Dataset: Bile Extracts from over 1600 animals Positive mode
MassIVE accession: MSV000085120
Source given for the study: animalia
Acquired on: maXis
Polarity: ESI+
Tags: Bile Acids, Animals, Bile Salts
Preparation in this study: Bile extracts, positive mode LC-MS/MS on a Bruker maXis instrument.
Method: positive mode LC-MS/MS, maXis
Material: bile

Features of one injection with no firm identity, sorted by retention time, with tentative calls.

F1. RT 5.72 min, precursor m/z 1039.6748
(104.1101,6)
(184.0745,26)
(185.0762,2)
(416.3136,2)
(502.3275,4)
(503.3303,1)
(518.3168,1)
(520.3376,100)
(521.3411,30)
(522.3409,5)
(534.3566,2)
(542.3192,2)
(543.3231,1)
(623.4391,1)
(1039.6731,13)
Tentative composition C52H101N2O14P2+. Some main peaks are unassigned, so the spectrum may be mixed.

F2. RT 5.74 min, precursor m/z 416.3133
(95.0893,17)
(107.0901,47)
(109.1048,46)
(119.0884,17)
(121.1063,36)
(133.1028,26)
(135.1193,37)
(145.1023,28) <C11H13+>
(147.1211,51)
(149.1318,41) <C11H17+>
(151.1120,18) <C10H15O+>
(157.1001,16) <C12H13+>
(159.1225,20)
(161.1356,45)
(163.1473,20) <C12H19+>
(173.1365,43)
(175.1489,21) <C13H19+>
(177.1284,44) <C12H17O+>
(177.1660,17)
(185.1301,15)
(187.1515,36)
(189.1634,42) <C14H21+>
(191.1444,16) <C13H19O+>
(199.1500,23)
(201.1631,31) <C15H21+>
(213.1631,61) <C16H21+>
(215.1800,34) <C16H23+>
(217.1931,17) <C16H25+>
(227.1774,43) <C17H23+>
(229.1949,29) <C17H25+>
(241.1953,37) <C18H25+>
(323.2706,100) <C24H35+ (loss of C2H7NO3)>
(324.2740,19)
(341.2834,78) <C24H37O+ (loss of C2H5NO2)>
(397.3134,25)
(416.3147,38) <C26H42NO3+ precursor>
[M+H-H2O]+ of C26H43NO4; probably Glycolithocholic acid, CC(CCC(=O)NCC(=O)O)C1CCC2C3CCC4CC(O)CCC4(C)C3CCC12C or a near isomer.
Structure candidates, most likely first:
Glycolithocholic acid, CC(CCC(=O)NCC(=O)O)C1CCC2C3CCC4CC(O)CCC4(C)C3CCC12C as [M+H-H2O]+ (0.30)
CC(CCC(=O)NCC(=O)O)C1CCC2C3CCC4CC=CCC4(C)C3CCC12C as [M+H]+ (in silico) (0.03)
not listed (0.67)

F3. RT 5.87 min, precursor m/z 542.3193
(104.1102,32)
(105.1126,2)
(125.0026,7)
(146.9835,17) <C4H4O4P+>
(164.9959,1)
(184.0744,100)
(185.0766,3)
(258.1125,2)
(337.2721,12)
(338.2799,2)
(439.2181,2)
(483.2466,54) <C23H41NaO7P+ (loss of C3H9N)>
(484.2499,13)
(485.2485,3)
(526.3284,2)
(542.3237,5) <C26H50NNaO7P+ precursor>
Tentative composition C26H50NNaO7P+.

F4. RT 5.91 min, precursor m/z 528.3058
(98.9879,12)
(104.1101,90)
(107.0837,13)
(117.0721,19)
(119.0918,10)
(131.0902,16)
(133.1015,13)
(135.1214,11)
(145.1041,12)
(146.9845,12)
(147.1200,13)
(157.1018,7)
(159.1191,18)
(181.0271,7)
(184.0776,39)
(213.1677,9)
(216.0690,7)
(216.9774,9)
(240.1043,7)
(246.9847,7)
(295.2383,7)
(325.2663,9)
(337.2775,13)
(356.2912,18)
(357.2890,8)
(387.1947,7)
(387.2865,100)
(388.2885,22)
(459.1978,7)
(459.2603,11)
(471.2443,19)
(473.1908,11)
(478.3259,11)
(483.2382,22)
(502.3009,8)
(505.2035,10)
Tentative composition C27H47NO7P+. Some main peaks are unassigned, so the spectrum may be mixed.

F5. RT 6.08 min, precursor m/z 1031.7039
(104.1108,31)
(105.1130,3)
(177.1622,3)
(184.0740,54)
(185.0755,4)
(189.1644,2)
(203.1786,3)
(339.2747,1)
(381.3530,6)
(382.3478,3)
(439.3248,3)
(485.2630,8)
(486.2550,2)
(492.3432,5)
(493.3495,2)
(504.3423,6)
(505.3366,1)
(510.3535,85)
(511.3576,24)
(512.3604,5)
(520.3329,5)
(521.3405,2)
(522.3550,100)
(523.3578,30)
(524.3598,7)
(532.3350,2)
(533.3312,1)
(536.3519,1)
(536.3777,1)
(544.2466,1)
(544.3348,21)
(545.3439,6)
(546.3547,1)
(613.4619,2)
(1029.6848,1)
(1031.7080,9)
Tentative composition C49H106N2NaO14P2+. This ion alone may not settle the call. Some main peaks are unassigned, so the spectrum may be mixed.

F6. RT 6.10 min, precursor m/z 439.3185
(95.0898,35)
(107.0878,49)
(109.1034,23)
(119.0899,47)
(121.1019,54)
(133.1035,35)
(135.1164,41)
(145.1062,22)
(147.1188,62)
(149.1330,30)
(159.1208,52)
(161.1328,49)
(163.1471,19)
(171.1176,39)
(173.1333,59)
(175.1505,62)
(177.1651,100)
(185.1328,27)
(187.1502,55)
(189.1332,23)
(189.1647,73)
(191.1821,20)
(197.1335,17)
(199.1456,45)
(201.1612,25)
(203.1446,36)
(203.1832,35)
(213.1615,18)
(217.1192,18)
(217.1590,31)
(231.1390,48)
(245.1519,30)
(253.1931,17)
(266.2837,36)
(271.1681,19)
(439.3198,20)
The ion is C29H43O3+. This ion alone may not settle the call.

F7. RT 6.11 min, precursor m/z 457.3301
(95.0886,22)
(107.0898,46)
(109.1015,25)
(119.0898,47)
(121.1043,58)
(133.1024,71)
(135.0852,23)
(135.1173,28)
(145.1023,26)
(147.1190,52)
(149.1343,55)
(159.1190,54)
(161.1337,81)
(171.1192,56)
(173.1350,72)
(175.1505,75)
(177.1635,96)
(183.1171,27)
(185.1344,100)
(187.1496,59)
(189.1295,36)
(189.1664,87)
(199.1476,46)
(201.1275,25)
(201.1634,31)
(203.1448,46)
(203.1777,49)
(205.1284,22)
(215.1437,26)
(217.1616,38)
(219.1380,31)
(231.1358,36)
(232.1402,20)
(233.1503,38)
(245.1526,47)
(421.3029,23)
The ion is C29H45O4+. This scan alone may not settle the call. Some main peaks are unassigned, so the spectrum may be mixed.

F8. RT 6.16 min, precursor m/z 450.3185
(107.0882,18)
(119.0882,17)
(133.1061,26)
(135.1167,28) <C10H15+>
(145.1029,23)
(147.1195,37)
(158.0837,51)
(159.1186,34)
(161.1351,26)
(173.1323,17) <C13H17+>
(175.1505,18)
(185.1357,17)
(187.1451,25)
(197.1417,18)
(199.1515,47)
(201.1648,41) <C15H21+>
(203.1455,22)
(211.1526,35)
(213.1661,39)
(215.1812,55) <C16H23+>
(225.1666,32)
(227.1774,29) <C17H23+>
(229.1606,37) <C16H21O+>
(229.1947,22) <C17H25+>
(231.1691,18)
(241.1950,20) <C18H25+>
(243.1740,23) <C17H23O+>
(243.2064,19)
(245.1582,18)
(321.2583,58) <C24H33+>
(339.2659,100) <C24H35O+>
(340.2688,27)
(355.2634,37) <C24H35O2+ (loss of C2H9NO3)>
(397.3125,29)
(414.2981,96) <C26H40NO3+ (loss of 2 H2O)>
(415.3038,25)
[M+H]+ of C26H43NO5, probably Glycoursodeoxycholic acid, CC(CCC(=O)NCC(=O)O)C1CCC2C3C(O)CC4CC(O)CCC4(C)C3CCC12C. This scan alone may not settle the call.
Structure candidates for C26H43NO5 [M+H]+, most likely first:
Glycoursodeoxycholic acid, CC(CCC(=O)NCC(=O)O)C1CCC2C3C(O)CC4CC(O)CCC4(C)C3CCC12C (0.78)
glycodeoxycholic acid, CC(CCC(=O)NCC(=O)O)C1CCC2C3CCC4CC(O)CCC4(C)C3CC(O)C12C (0.03)
not listed (0.19)

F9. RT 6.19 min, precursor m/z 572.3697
(98.9878,2)
(104.0807,2)
(104.1104,31)
(105.1110,2)
(107.0933,3)
(119.0919,2)
(125.0029,8)
(140.0758,2)
(146.9782,6)
(163.1514,2)
(164.9919,2)
(184.0735,100) <C5H15NO4P+>
(185.0771,10)
(186.0781,2)
(187.1464,2)
(205.1949,3)
(255.2082,2)
(258.1097,4)
(281.2205,1)
(292.1413,1)
(313.2742,2)
(327.0786,1)
(365.3036,5) <C23H41O3+>
(366.3091,2)
(387.2900,3)
(389.3012,1)
(467.2656,2)
(511.1867,3)
(511.2790,36)
(512.2828,16)
(554.3671,3)
(555.3785,2)
(570.2211,2)
(570.3112,4)
(570.3507,5)
(572.3631,7)
Likely the lipid LPC 22:4 (C30H54NO7P, [M+H]+).

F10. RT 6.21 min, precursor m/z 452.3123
(107.0874,5)
(133.1041,6)
(135.1185,7)
(147.1186,6)
(155.0120,6)
(157.1053,5)
(158.0846,6)
(159.1203,6)
(161.1325,11) <C12H17+>
(173.1346,5)
(175.1462,6)
(187.1464,6)
(199.1482,10) <C15H19+>
(201.1654,14) <C15H21+>
(203.1388,5)
(203.1801,6) <C15H23+>
(211.1501,14)
(213.1629,10) <C16H21+>
(215.1794,14) <C16H23+>
(225.1666,7)
(229.1618,10)
(229.1918,5)
(241.1916,5)
(243.1746,5) <C17H23O+>
(245.1542,5) <C16H21O2+>
(280.2992,100) <C19H38N+>
(281.3062,20)
(298.3089,21) <C19H40NO+>
(321.2565,17) <C17H38O3P+>
(322.2615,8)
(339.2619,17)
(340.2743,5)
(355.2534,7)
(414.2979,21) <C19H45NO6P+ (loss of C3H2)>
(415.3028,8)
(452.3093,8) <C22H47NO6P+ precursor>
Likely the lipid LPE O-17:1 (C22H46NO6P, [M+H]+). This scan alone may not settle the call.

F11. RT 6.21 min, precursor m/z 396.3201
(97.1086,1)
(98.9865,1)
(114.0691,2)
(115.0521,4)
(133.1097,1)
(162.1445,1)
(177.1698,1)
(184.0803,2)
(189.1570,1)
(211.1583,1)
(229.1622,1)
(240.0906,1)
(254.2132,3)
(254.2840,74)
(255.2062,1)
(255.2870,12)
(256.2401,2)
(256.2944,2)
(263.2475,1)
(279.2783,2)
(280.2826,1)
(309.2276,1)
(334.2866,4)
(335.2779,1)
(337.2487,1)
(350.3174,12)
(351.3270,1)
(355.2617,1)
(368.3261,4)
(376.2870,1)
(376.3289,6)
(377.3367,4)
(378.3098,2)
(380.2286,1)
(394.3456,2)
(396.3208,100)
Precursor loses CH2O2 to 350.3174. Ranked ion formulas (unconfirmed): C22H42N3O3+ (55% of fragment height). If right, neutral C22H41N3O3, [M+H]+. If C22H42N3O3+: fragments: 368.3261 C21H42N3O2+, 350.3174 C21H40N3O+, 334.2866 C20H36N3O+, 254.2840 C17H36N+. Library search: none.

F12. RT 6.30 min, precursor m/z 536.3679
(98.1031,2)
(104.0783,2)
(104.1107,11)
(105.1142,1)
(125.0021,5)
(146.9836,1)
(148.0027,1)
(184.0750,100) <C12H10NO+>
(185.0787,5)
(186.0770,1)
(258.1095,2)
(337.2567,1)
(353.3033,3)
(395.2523,2)
(474.2541,1)
(484.2509,1)
(518.3580,2)
(536.3687,9) <C27H55NO7P+ precursor>
Tentatively the lipid LPC 19:1 (C27H54NO7P, [M+H]+).

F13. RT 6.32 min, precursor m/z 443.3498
(105.0706,9) <C8H9+>
(107.0888,21)
(109.1036,9)
(131.0887,9)
(133.1057,17)
(135.1186,7)
(145.1018,20) <C11H13+>
(147.1184,16)
(149.1329,11) <C11H17+>
(157.1064,9)
(159.1179,24) <C12H15+>
(161.1361,16)
(163.1445,6)
(171.1210,13)
(173.1323,20) <C13H17+>
(184.0750,11)
(187.1505,23)
(199.1509,16)
(201.1635,15) <C15H21+>
(213.1651,23) <C16H21+>
(215.1798,12) <C16H23+>
(227.1750,17)
(229.2016,9)
(241.1928,15)
(253.1929,8) <C19H25+>
(254.2039,9)
(255.2113,23) <C19H27+>
(256.2122,11)
(315.2367,8)
(317.2476,10) <C21H33O2+>
(331.2612,14) <C22H35O2+>
(343.2575,8)
(423.3266,8)
(425.3395,100) <C29H45O2+ (loss of H2O)>
(426.2993,8)
(426.3400,28)
Tentative composition C29H47O3+. This scan alone may not settle the call.
Structure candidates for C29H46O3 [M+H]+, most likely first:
4beta-methylzymosterol-4alpha-carboxylate, CC(C)=CCCC(C)C1CCC2C3=C(CCC21C)C1(C)CCC(O)C(C)(C(=O)O)C1CC3 (0.11)
not listed (0.89)

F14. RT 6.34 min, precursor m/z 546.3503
(95.0915,2)
(104.1110,9)
(105.1110,3)
(109.1040,3)
(111.1212,4)
(125.0053,2)
(146.9369,2)
(146.9832,100)
(147.9873,3)
(164.9926,6) <C2H7NaO5P+>
(184.0749,47)
(185.0793,2)
(240.0998,2)
(241.1033,2)
(267.2690,4) <C18H35O+>
(285.2791,5) <C18H37O2+>
(339.2855,5) <C19H40NaO3+>
(341.2200,3)
(341.3011,90)
(342.2470,2)
(342.3074,22)
(343.3130,2)
(363.2909,4) <C23H39O3+>
(365.3115,2)
(441.2362,2)
(459.2484,1)
(484.2456,4)
(485.2591,12)
(486.2677,4)
(487.1811,3)
(487.2760,38) <C23H45NaO7P+ (loss of C3H9N)>
(488.2806,8)
(489.2458,2)
(489.2789,4)
(544.2512,2)
(544.3410,2)
Likely the lipid LPC 18:0 (C26H54NO7P, [M+Na]+).

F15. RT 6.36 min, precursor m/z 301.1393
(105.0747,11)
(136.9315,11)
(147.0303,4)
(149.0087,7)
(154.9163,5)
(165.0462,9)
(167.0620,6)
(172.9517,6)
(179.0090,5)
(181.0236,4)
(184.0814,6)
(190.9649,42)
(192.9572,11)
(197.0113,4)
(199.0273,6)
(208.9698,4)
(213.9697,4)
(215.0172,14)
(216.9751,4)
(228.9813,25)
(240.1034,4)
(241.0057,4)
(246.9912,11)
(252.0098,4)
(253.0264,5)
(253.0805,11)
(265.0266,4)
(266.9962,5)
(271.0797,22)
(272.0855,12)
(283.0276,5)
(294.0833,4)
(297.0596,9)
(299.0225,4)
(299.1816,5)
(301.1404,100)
Tentative composition C16H22NaO4+. This scan alone may not settle the call. Some main peaks are unassigned, so the spectrum may be mixed.

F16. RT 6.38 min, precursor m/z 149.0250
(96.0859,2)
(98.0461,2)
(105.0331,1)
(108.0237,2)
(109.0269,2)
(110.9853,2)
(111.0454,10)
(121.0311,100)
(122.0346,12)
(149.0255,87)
Precursor loses CO to 121.0311. Ranked ion formulas (unconfirmed): C5H9O3S+ (46% of fragment height). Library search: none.
